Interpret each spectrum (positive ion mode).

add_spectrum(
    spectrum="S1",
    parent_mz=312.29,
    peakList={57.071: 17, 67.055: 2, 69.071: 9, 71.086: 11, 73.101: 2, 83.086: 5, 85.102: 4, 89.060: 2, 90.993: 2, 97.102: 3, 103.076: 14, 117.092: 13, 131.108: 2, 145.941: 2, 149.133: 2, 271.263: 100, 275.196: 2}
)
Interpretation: Small ions: 71.086 C5H11+, 69.071 C5H9+, 57.071 C4H9+. tR 3501 s.

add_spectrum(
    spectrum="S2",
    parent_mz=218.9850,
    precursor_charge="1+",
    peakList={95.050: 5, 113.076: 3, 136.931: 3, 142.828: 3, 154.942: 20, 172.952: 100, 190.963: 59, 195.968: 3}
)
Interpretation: Likely inorganic or metal-containing ion. tR 3502 s.

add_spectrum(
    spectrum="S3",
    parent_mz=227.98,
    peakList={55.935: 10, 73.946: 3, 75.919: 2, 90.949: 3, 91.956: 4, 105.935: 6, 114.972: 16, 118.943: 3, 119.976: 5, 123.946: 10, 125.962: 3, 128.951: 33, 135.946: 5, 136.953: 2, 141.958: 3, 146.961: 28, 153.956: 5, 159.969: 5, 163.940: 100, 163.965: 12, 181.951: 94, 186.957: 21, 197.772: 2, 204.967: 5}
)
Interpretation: Likely inorganic or metal-containing ion. tR 3502 s.

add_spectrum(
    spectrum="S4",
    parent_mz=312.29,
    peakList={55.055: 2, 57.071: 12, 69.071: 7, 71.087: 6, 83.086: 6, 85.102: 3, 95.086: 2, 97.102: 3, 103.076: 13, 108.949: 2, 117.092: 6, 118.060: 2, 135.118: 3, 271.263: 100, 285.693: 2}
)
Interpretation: Small ions: 83.086 C6H11+, 71.087 C5H11+, 69.071 C5H9+, 57.071 C4H9+. tR 3503 s.

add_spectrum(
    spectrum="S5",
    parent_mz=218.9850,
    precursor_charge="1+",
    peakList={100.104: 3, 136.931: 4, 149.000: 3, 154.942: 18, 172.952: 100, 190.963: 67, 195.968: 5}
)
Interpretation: Likely inorganic or metal-containing ion. tR 3504 s.

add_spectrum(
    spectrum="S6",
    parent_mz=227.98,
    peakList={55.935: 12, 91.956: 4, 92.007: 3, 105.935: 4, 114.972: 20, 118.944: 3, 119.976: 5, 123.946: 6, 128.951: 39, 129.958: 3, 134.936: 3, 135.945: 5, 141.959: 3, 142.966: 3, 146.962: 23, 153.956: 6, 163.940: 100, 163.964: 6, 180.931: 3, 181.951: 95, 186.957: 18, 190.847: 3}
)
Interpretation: Likely inorganic or metal-containing ion. tR 3504 s.

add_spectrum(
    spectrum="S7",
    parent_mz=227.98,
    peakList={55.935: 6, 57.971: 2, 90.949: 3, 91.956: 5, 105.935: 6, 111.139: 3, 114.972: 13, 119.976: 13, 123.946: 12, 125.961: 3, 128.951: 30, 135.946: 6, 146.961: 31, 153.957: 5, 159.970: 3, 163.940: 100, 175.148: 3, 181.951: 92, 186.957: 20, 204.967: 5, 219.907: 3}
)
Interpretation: Likely inorganic or metal-containing ion. tR 3506 s.

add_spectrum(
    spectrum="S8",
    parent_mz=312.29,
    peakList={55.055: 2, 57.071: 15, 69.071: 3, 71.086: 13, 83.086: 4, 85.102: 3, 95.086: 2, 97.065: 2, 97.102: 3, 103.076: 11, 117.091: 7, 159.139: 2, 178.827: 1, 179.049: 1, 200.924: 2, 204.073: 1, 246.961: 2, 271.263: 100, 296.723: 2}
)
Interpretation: Small ions: 71.086 C5H11+, 57.071 C4H9+. tR 3506 s.

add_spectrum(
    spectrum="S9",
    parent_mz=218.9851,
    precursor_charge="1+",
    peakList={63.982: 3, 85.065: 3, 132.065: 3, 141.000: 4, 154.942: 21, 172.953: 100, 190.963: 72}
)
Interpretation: Likely inorganic or metal-containing ion. tR 3507 s.

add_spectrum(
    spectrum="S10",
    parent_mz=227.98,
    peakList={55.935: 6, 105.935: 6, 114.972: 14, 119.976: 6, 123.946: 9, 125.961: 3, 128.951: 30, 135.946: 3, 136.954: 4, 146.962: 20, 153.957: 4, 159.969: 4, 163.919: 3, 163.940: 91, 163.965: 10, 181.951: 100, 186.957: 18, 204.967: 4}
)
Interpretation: Likely inorganic or metal-containing ion. tR 3507 s.

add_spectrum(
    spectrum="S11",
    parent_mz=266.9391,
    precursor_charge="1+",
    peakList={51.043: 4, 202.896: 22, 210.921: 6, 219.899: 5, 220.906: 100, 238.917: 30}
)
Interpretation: Likely inorganic or metal-containing ion. tR 3507 s.

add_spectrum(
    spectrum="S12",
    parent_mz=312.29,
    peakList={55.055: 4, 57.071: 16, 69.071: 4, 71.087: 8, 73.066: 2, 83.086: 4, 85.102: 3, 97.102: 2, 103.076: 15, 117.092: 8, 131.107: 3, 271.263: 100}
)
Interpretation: Small ions: 71.087 C5H11+, 57.071 C4H9+. tR 3507 s.

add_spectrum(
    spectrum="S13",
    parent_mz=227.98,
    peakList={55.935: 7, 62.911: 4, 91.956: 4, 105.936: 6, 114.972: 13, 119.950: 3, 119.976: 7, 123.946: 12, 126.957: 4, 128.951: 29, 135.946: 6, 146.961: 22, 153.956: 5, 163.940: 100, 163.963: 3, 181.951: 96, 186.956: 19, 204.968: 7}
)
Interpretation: Likely inorganic or metal-containing ion. tR 3509 s.

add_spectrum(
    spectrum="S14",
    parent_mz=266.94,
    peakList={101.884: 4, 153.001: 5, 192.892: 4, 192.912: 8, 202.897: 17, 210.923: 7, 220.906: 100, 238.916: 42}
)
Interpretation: Likely inorganic or metal-containing ion. tR 3509 s.

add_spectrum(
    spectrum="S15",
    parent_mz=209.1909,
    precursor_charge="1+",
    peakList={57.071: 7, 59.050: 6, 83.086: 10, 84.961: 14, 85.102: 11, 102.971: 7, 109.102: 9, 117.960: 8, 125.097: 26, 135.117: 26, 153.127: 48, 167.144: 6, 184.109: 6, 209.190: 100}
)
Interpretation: Small ions: 109.102 C8H13+, 85.102 C6H13+, 83.086 C6H11+, 59.050 C3H7O+, 57.071 C4H9+. tR 3509 s.

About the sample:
Organism: Streptomyces coelicolor
Mass spectrometer: Diones UltiMate 3000
Preparation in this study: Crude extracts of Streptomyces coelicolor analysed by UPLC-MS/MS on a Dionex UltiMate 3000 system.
Title: Streptomyces data August 2019
Tags: Streptomyces
MassIVE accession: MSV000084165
